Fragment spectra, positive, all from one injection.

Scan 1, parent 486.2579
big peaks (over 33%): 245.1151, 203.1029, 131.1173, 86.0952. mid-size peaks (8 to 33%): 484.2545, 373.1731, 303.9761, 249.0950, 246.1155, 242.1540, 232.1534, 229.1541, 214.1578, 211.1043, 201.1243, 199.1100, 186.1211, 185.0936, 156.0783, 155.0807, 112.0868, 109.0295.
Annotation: Ion formula probably C21H36N5O8+. This scan alone may not settle the call. Estimated probability 0.67. Retention time: 99 s.
Assigned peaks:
- m/z 112.0868 C5H10N3+
- m/z 131.1173 C6H15N2O+
- m/z 155.0807 C7H11N2O2+
- m/z 199.1100 C12H13N3+•
- m/z 201.1243 C9H17N2O3+
- m/z 203.1029 C8H15N2O4+
- m/z 211.1043 C5H15N4O5+
- m/z 214.1578 C15H20N+
- m/z 229.1541 C11H21N2O3+
- m/z 232.1534 C11H22NO4+
- m/z 242.1540 C16H20NO+
- m/z 245.1151 C13H15N3O2+•

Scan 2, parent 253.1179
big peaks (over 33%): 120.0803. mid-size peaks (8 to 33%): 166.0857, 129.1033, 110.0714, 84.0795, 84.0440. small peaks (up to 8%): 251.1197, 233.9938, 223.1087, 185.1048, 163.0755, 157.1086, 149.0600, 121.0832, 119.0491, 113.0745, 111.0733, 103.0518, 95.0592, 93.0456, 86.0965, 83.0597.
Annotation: C12H17N2O4+; most likely C12H16N2O4 as [M+H]+. No structure assigned. Likely class: Carboxylic acids and derivatives. Estimated probability 0.87. Retention time: 99 s.
Assigned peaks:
- m/z 83.0597 C4H7N2+
- m/z 84.0440 C4H6NO+
- m/z 86.0965 C5H12N+
- m/z 93.0456 C5H5N2+
- m/z 120.0803 C8H10N+
- m/z 149.0600 C9H9O2+
- m/z 163.0755 C10H11O2+
- m/z 166.0857 C9H12NO2+

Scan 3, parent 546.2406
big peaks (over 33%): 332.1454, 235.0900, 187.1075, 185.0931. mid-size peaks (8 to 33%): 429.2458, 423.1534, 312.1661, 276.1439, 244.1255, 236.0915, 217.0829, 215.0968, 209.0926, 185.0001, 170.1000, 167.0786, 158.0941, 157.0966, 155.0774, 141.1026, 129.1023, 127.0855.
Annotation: Ion formula probably C22H36N5O11+. Estimated probability 0.75. Retention time: 100 s.
Assigned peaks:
- m/z 129.1023 C6H13N2O+
- m/z 141.1026 C7H13N2O+
- m/z 157.0966 C7H13N2O2+
- m/z 185.0931 C8H13N2O3+
- m/z 187.1075 C8H15N2O3+
- m/z 209.0926 C10H13N2O3+
- m/z 217.0829 C8H13N2O5+
- m/z 244.1255 C5H18N5O6+
- m/z 332.1454 C13H22N3O7+
- m/z 423.1534 C20H25NO9+•
- m/z 429.2458 C20H35N3O7+•

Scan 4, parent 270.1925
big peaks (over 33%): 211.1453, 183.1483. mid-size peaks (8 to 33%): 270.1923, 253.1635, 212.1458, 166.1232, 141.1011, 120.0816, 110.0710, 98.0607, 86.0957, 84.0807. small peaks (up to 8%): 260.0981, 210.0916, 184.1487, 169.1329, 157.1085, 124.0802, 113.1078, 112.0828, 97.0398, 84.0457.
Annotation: Tentatively cyclo(L-Leu-Arg), CC(C)CC1NC(=O)C(CCCNC(=N)N)NC1=O or a related isomer (C12H23N5O2, [M+H]+). Likely class: Carboxylic acids and derivatives. Estimated probability 0.57. Retention time: 102 s.
Assigned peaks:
- m/z 84.0807 C5H10N+
- m/z 86.0957 C5H12N+
- m/z 97.0398 C4H5N2O+
- m/z 98.0607 C5H8NO+
- m/z 110.0710 C5H8N3+
- m/z 113.1078 C6H13N2+
- m/z 120.0816 C8H10N+
- m/z 157.1085 C6H13N4O+
- m/z 166.1232 C10H16NO+
- m/z 169.1329 C9H17N2O+
- m/z 183.1483 C10H19N2O+
- m/z 211.1453 C11H19N2O2+
- m/z 270.1923 precursor
Ranked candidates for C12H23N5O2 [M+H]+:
- 0.57 cyclo(L-Leu-Arg), CC(C)CC1NC(=O)C(CCCNC(=N)N)NC1=O
- 0.05 CCC(C)C1NC(=O)C(CCCNC(=N)N)NC1=O (in silico)
- 0.38 other

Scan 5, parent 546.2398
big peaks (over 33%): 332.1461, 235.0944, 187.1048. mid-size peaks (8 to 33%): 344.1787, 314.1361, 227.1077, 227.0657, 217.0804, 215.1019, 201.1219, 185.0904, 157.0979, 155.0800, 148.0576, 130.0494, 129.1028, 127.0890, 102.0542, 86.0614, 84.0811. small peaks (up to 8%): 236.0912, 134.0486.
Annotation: Ion formula probably C22H36N5O11+. This scan alone may not settle the call. Estimated probability 0.77. Retention time: 102 s.
Assigned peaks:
- m/z 84.0811 C5H10N+
- m/z 102.0542 C4H8NO2+
- m/z 129.1028 C6H13N2O+
- m/z 130.0494 C5H8NO3+
- m/z 155.0800 C5H9N5O+•
- m/z 157.0979 C7H13N2O2+
- m/z 185.0904 C6H11N5O2+•
- m/z 215.1019 C9H15N2O4+
- m/z 217.0804 C6H11N5O4+•
- m/z 227.0657 C9H11N2O5+
- m/z 227.1077 C15H15O2+
- m/z 235.0944 C11H13N3O3+•
- m/z 236.0912 C12H14NO4+
- m/z 332.1461 C13H22N3O7+
- m/z 344.1787 C10H26N5O8+

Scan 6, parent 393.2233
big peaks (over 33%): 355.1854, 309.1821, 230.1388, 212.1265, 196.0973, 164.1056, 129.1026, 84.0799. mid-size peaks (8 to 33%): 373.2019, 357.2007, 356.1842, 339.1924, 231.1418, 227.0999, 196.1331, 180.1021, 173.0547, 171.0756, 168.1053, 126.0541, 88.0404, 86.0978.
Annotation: Ion formula probably C17H33N2O8+. This scan alone may not settle the call. Estimated probability 0.74. Retention time: 106 s.
Assigned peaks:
- m/z 84.0799 C5H10N+
- m/z 126.0541 C6H8NO2+
- m/z 129.1026 C6H13N2O+
- m/z 171.0756 C7H11N2O3+
- m/z 173.0547 C6H9N2O4+
- m/z 180.1021 C10H14NO2+
- m/z 196.0973 C10H14NO3+
- m/z 196.1331 C11H18NO2+
- m/z 230.1388 C11H20NO4+
- m/z 309.1821 C16H25N2O4+
- m/z 339.1924 C17H27N2O5+
- m/z 357.2007 C17H29N2O6+

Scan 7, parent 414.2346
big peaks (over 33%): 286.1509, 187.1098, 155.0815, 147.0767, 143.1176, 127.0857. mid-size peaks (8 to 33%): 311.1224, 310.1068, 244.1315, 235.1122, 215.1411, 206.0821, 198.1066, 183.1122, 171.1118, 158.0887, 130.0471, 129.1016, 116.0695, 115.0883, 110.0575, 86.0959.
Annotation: Ion formula probably C18H32N5O6+. Estimated probability 0.69. Retention time: 107 s.
Assigned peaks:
- m/z 86.0959 C5H12N+
- m/z 127.0857 C6H11N2O+
- m/z 129.1016 C6H13N2O+
- m/z 143.1176 C7H15N2O+
- m/z 147.0767 C5H11N2O3+
- m/z 155.0815 C7H11N2O2+
- m/z 183.1122 C9H15N2O2+
- m/z 187.1098 C11H13N3+•
- m/z 206.0821 C11H12NO3+
- m/z 215.1411 C13H17N3+•
- m/z 286.1509 C11H20N5O4+
Ranked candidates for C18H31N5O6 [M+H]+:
- 0.14 CC(C)CC(NC(=O)CNC(=O)C1CCCN1)C(=O)NC(CCC(N)=O)C(=O)O
- 0.86 other

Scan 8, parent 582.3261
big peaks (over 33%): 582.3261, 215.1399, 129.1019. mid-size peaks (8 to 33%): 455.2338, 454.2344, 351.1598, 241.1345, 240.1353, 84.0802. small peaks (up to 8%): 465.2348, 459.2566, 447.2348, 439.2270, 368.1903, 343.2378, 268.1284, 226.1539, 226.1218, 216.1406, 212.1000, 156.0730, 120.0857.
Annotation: C26H44N7O8+; most likely C26H43N7O8 as [M+H]+. No structure assigned. Estimated probability 0.79. Retention time: 110 s.
Assigned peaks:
- m/z 84.0802 C5H10N+
- m/z 129.1019 C6H13N2O+
- m/z 215.1399 C10H19N2O3+
- m/z 226.1218 C15H16NO+
- m/z 241.1345 C15H17N2O+
- m/z 268.1284 C12H18N3O4+
- m/z 343.2378 C21H31N2O2+
- m/z 447.2348 C21H31N6O5+
- m/z 459.2566 C19H35N6O7+
- m/z 465.2348 C22H33N4O7+
- m/z 582.3261 precursor
Ranked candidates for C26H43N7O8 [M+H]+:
- 0.14 CC(C)C(NC(=O)C1CCCN1C(=O)C(CCCCN)NC(=O)C(CCC(N)=O)NC(=O)C1CCC(=O)N1)C(=O)O (in silico)
- 0.86 other

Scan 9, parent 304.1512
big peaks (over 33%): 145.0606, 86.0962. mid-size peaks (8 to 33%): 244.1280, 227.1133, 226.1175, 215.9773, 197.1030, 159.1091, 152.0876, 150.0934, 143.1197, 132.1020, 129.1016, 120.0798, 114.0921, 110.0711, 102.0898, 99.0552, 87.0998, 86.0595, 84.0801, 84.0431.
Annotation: The ion is C12H22N3O6+. This scan alone may not settle the call. Estimated probability 0.91. Retention time: 111 s.
Assigned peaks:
- m/z 84.0801 C5H10N+
- m/z 86.0595 C4H8NO+
- m/z 86.0962 C5H12N+
- m/z 99.0552 C4H7N2O+
- m/z 110.0711 C5H8N3+
- m/z 114.0921 C6H12NO+
- m/z 120.0798 C8H10N+
- m/z 129.1016 C6H13N2O+
- m/z 132.1020 C6H14NO2+
- m/z 145.0606 C5H9N2O3+
- m/z 197.1030 C7H17O6+
- m/z 226.1175 C10H16N3O3+
- m/z 244.1280 C10H18N3O4+
Ranked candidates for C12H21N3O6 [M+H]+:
- 0.12 Asp-Gly-Leu, CC(C)CC(NC(=O)CNC(=O)C(N)CC(=O)O)C(=O)O
- 0.11 Gly-Asp-Leu, CC(C)CC(NC(=O)C(CC(=O)O)NC(=O)CN)C(=O)O
- 0.07 Asp-Gly-Ile, CCC(C)C(NC(=O)CNC(=O)C(N)CC(=O)O)C(=O)O
- 0.05 Gly-Asp-Ile, CCC(C)C(NC(=O)C(CC(=O)O)NC(=O)CN)C(=O)O
- 0.04 Leu-Gly-Asp, CC(C)CC(N)C(=O)NCC(=O)NC(CC(=O)O)C(=O)O
- 0.61 other

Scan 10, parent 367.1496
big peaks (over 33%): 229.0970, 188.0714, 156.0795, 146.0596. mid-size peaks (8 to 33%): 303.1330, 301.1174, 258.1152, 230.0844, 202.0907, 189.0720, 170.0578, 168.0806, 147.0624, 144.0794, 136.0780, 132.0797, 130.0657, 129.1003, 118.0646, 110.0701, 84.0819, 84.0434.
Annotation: Tentatively 1-beta-D-Glucopyranosyl-L-tryptophan, NC(Cc1cn(C2OC(CO)C(O)C(O)C2O)c2ccccc12)C(=O)O or a related isomer (C17H22N2O7, [M+H]+). Estimated probability 0.67. Retention time: 111 s.
Assigned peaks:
- m/z 118.0646 C8H8N+
- m/z 130.0657 C9H8N+
- m/z 146.0596 C9H8NO+
- m/z 168.0806 C12H10N+
- m/z 170.0578 C8H10O4+•
- m/z 188.0714 C11H10NO2+
- m/z 229.0970 C13H13N2O2+
- m/z 230.0844 C16H10N2+•
- m/z 301.1174 C16H17N2O4+
- m/z 303.1330 C16H19N2O4+
Ranked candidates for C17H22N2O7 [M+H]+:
- 0.13 1-beta-D-Glucopyranosyl-L-tryptophan, NC(Cc1cn(C2OC(CO)C(O)C(O)C2O)c2ccccc12)C(=O)O
- 0.87 other

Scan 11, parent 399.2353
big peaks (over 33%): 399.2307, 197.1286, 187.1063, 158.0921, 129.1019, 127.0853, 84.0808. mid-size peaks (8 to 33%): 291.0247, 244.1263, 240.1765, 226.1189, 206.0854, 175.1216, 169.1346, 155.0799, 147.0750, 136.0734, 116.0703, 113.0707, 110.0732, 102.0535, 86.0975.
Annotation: By mass alone: 158.0921 C6H12N3O2+, 116.0703 C5H10NO2+, 113.0707 C5H9N2O+, 84.0808 C5H10N+. Possible markers: 84.0808 (lysine or pipecolate immonium). No confident formula. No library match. Retention time: 114 s.

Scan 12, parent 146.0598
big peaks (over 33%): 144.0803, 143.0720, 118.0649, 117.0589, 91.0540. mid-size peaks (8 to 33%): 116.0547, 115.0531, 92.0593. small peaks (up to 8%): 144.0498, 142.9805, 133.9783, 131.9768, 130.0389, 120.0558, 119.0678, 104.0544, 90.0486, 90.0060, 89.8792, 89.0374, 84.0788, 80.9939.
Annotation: The ion is C9H8NO+. This scan alone may not settle the call. Retention time: 117 s.

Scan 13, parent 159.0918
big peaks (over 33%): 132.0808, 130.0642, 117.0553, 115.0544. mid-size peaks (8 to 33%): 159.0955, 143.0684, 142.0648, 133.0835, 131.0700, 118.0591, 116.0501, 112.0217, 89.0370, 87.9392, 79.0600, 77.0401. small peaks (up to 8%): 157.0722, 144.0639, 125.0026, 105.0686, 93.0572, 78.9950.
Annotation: C10H11N2+; most likely C10H10N2 as [M+H]+. No structure assigned. Likely class: Indoles and derivatives. This scan alone may not settle the call. Estimated probability 0.88. Retention time: 118 s.
Assigned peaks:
- m/z 115.0544 C9H7+
- m/z 116.0501 C8H6N+
- m/z 130.0642 C9H8N+
- m/z 132.0808 C9H10N+
- m/z 142.0648 C10H8N+
Ranked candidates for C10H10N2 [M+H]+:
- 0.35 1,2,3,4-tetrahydropyrrolo[2,3-b]indole, c1ccc2c3c([nH]c2c1)NCC3
- 0.13 3-(aziridin-2-yl)-1H-indole, c1ccc2c(C3CN3)c[nH]c2c1
- 0.07 2-(1H-indol-3-yl)ethanimine, N=CCc1c[nH]c2ccccc12
- 0.45 other

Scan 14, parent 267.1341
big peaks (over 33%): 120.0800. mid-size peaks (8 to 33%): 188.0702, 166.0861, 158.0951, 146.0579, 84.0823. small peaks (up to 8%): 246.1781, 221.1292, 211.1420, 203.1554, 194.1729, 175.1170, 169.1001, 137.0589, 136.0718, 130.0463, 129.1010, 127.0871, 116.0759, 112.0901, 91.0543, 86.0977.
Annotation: C13H19N2O4+; most likely C13H18N2O4 as [M+H]+. No structure assigned. Likely class: Carboxylic acids and derivatives. Estimated probability 0.81. Retention time: 120 s.
Assigned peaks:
- m/z 91.0543 C7H7+
- m/z 120.0800 C8H10N+
- m/z 127.0871 C6H11N2O+
- m/z 137.0589 C8H9O2+
- m/z 166.0861 C9H12NO2+
- m/z 188.0702 C11H10NO2+
- m/z 221.1292 C12H17N2O2+

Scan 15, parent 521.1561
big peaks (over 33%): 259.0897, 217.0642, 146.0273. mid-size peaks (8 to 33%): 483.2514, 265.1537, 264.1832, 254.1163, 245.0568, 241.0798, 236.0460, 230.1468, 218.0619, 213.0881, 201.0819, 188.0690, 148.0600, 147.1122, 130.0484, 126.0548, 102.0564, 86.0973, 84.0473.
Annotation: By mass alone: 147.1122 C6H15N2O2+, 86.0973 C5H12N+. No confident formula. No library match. Retention time: 121 s.

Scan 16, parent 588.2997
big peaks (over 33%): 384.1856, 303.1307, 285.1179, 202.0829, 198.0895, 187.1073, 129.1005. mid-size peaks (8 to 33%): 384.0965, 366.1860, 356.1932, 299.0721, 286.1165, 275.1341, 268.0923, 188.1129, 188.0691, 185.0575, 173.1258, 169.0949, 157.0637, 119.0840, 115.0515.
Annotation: Ion formula probably C24H42N7O10+. This scan alone may not settle the call. Estimated probability 0.66. Retention time: 121 s.
Assigned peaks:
- m/z 157.0637 C9H7N3+•
- m/z 169.0949 C6H11N5O+•
- m/z 185.0575 C8H5N6+
- m/z 187.1073 C8H15N2O3+
- m/z 188.0691 C9H8N4O+•
- m/z 268.0923 C11H14N3O5+
- m/z 275.1341 C10H19N4O5+
- m/z 303.1307 C11H19N4O6+
- m/z 366.1860 C14H28N3O8+

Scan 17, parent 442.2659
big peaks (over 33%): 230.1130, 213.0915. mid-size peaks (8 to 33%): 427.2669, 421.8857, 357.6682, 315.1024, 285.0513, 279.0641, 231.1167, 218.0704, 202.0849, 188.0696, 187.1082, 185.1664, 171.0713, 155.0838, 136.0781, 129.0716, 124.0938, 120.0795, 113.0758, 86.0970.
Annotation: Ion formula probably C20H36N5O6+. Estimated probability 0.72. Retention time: 121 s.
Assigned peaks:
- m/z 86.0970 C5H12N+
- m/z 187.1082 C8H15N2O3+
- m/z 202.0849 C10H10N4O+•
- m/z 213.0915 C14H13O2+
- m/z 218.0704 C14H8N3+
- m/z 230.1130 C9H16N3O4+
Ranked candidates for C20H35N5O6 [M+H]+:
- 0.04 CCC(C)C(NC(=O)C(N)C(C)C)C(=O)N1CCCC1C(=O)NC(CC(N)=O)C(=O)O (in silico)
- 0.03 CC(C)CC(NC(=O)C(N)C(C)C)C(=O)N1CCCC1C(=O)NC(CC(N)=O)C(=O)O (in silico)
- 0.03 CCC(C)C(N)C(=O)NC(C(=O)N1CCCC1C(=O)NC(CC(N)=O)C(=O)O)C(C)C (in silico)
- 0.90 other

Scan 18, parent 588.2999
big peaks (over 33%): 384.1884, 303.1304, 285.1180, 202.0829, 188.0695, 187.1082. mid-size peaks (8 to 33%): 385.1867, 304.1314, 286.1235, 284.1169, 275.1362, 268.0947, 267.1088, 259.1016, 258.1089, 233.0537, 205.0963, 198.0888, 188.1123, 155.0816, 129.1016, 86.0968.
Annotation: Ion formula probably C24H42N7O10+. This scan alone may not settle the call. Estimated probability 0.65. Retention time: 122 s.
Assigned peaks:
- m/z 86.0968 C5H12N+
- m/z 129.1016 C6H13N2O+
- m/z 155.0816 C7H11N2O2+
- m/z 187.1082 C8H15N2O3+
- m/z 205.0963 C11H13N2O2+
- m/z 259.1016 C8H19O9+
- m/z 268.0947 C12H10N7O+
- m/z 284.1169 C19H14N3+
- m/z 303.1304 C11H19N4O6+
- m/z 385.1867 C19H29O8+

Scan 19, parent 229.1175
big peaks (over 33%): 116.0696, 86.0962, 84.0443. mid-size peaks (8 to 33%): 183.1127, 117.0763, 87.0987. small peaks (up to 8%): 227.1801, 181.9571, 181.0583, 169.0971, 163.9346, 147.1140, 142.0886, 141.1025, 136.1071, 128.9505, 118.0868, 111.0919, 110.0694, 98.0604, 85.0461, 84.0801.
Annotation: C10H17N2O4+; most likely C10H16N2O4 as [M+H]+. No structure assigned. Likely class: Carboxylic acids and derivatives. Estimated probability 0.75. Retention time: 127 s.
Assigned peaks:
- m/z 84.0443 C4H6NO+
- m/z 84.0801 C5H10N+
- m/z 86.0962 C5H12N+
- m/z 98.0604 C5H8NO+
- m/z 111.0919 C6H11N2+
- m/z 118.0868 C5H12NO2+
- m/z 141.1025 C7H13N2O+
- m/z 169.0971 C8H13N2O2+
- m/z 183.1127 C9H15N2O2+

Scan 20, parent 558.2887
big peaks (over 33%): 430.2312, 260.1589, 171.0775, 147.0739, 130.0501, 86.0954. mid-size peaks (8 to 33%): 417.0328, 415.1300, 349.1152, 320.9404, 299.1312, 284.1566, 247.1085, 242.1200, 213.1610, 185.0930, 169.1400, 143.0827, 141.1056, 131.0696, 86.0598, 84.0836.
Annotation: C23H40N7O9+; most likely C23H39N7O9 as [M+H]+. No structure assigned. This scan alone may not settle the call. Estimated probability 0.88. Retention time: 128 s.
Assigned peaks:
- m/z 86.0598 C4H8NO+
- m/z 86.0954 C5H12N+
- m/z 130.0501 C5H8NO3+
- m/z 131.0696 C6H11O3+
- m/z 185.0930 C8H13N2O3+
- m/z 213.1610 C11H21N2O2+
- m/z 247.1085 C13H15N2O3+
- m/z 284.1566 C8H22N5O6+
- m/z 299.1312 C7H19N6O7+
- m/z 349.1152 C17H19NO7+•

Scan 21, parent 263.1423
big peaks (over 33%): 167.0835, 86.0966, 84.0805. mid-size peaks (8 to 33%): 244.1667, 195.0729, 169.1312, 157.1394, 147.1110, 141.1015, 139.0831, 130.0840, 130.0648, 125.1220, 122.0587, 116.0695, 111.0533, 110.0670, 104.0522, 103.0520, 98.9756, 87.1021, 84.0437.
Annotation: C11H23N2O3S+; most likely C11H22N2O3S as [M+H]+. No structure assigned. Retention time: 129 s.

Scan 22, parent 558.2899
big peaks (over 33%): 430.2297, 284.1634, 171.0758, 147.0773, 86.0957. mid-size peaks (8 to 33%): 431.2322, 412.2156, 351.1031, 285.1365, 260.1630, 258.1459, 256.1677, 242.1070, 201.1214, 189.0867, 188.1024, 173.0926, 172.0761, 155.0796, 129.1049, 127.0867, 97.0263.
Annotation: C23H40N7O9+; most likely C23H39N7O9 as [M+H]+. No structure assigned. This scan alone may not settle the call. Estimated probability 0.84. Retention time: 129 s.
Assigned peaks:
- m/z 86.0957 C5H12N+
- m/z 127.0867 C6H11N2O+
- m/z 147.0773 C5H11N2O3+
- m/z 155.0796 C5H9N5O+•
- m/z 171.0758 C7H11N2O3+
- m/z 172.0761 C11H10NO+
- m/z 173.0926 C7H13N2O3+
- m/z 188.1024 C7H14N3O3+
- m/z 189.0867 C7H13N2O4+
- m/z 285.1365 C17H19NO3+•
- m/z 351.1031 C10H17N5O9+•
- m/z 412.2156 C13H30N7O8+
- m/z 430.2297 C18H32N5O7+

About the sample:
Source given for the study: multiple bacteria species
MS platform: maXis
Material: bacterial culture
Strain: Collinsella sp. 4_8_47FAA
Medium: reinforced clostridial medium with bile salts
Time: 72 h anaerobic incubation
Method: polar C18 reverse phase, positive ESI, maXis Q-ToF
Extract: methanol
Title: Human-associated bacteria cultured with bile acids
